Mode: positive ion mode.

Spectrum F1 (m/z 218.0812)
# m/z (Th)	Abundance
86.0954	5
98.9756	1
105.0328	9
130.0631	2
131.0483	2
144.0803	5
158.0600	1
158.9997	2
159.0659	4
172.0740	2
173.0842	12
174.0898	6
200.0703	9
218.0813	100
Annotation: Ion formula C12H12NO3+; adduct and structure open. A better scan would help confirm this. tR 88 s.

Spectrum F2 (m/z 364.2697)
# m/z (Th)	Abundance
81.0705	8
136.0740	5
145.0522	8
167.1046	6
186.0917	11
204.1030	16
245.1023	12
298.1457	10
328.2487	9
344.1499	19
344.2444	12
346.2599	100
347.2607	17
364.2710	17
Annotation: Tentative composition C18H38NO6+. A better scan would help confirm this. tR 89 s.

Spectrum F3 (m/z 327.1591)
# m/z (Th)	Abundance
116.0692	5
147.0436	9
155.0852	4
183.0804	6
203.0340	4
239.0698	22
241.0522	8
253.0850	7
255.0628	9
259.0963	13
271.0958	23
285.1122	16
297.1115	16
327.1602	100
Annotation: Losses from the precursor: C3H6 to 285.1122, C4H8 to 271.0958, C5H8 to 259.0963. By mass alone: 155.0852 C12H11+. tR 91 s.

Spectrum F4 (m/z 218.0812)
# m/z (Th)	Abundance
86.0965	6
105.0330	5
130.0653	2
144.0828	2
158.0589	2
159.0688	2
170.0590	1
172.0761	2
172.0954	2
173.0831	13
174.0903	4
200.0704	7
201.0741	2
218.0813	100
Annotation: [M+H]+ of C12H11NO3; best candidate, uncertain: 2-(1-methyl-4-oxoquinolin-2-yl)acetic acid, Cn1c(CC(=O)O)cc(=O)c2ccccc21. Class: Quinolines and derivatives. tR 91 s.
Peak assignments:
105.0330 C7H5O+
130.0653 C9H8N+
158.0589 C10H8NO+
170.0590 C11H8NO+
172.0761 C11H10NO+
173.0831 C11H11NO+•
174.0903 C11H12NO+
200.0704 C12H10NO2+
218.0813 C12H12NO3+ precursor
Candidates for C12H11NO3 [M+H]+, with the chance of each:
2-(1-methyl-4-oxoquinolin-2-yl)acetic acid, Cn1c(CC(=O)O)cc(=O)c2ccccc21, p=0.54
2-(1-methyl-2-oxoquinolin-4-yl)acetic acid, Cn1c(=O)cc(CC(=O)O)c2ccccc21, p=0.06
other, p=0.40

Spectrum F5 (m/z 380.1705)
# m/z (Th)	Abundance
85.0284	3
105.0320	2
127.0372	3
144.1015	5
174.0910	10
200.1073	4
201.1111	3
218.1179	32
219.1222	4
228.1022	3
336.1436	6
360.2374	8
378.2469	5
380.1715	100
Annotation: Ion C19H26NO7+, likely [M+H]+ of C19H25NO7; structure open. tR 92 s.
Peak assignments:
85.0284 C4H5O2+
144.1015 C7H14NO2+
174.0910 C11H12NO+
200.1073 C13H14NO+
201.1111 C10H17O4+
218.1179 C13H16NO2+
228.1022 C14H14NO2+
336.1436 C17H22NO6+
380.1715 C19H26NO7+ precursor

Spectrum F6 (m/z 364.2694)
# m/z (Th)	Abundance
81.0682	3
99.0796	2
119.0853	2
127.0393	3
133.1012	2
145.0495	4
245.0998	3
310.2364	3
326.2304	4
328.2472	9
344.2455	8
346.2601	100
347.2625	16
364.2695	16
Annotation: Tentative composition C18H38NO6+. A better scan would help confirm this. tR 95 s.

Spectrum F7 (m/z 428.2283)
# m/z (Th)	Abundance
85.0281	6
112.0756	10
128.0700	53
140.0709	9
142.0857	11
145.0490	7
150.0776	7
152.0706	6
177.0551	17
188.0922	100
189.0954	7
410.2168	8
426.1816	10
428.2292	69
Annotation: By mass alone: 152.0706 C8H10NO2+, 150.0776 C6H8N5+, 142.0857 C7H12NO2+, 140.0709 C7H10NO2+, 128.0700 C6H10NO2+, 112.0756 C6H10NO+, 85.0281 C4H5O2+. tR 95 s.

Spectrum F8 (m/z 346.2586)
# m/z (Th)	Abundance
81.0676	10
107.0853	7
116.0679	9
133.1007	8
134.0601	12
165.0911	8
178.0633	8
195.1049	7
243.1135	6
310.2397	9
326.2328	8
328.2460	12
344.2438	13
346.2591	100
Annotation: Tentative composition C18H36NO5+. tR 96 s.

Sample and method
Organism or sample type: Citrus sinensis
MS platform: maXis 4G
Preparation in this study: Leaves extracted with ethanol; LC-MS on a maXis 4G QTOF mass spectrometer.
Method: maXis 4G LC-MS
Material: leaf
Extract: ethanol
Study: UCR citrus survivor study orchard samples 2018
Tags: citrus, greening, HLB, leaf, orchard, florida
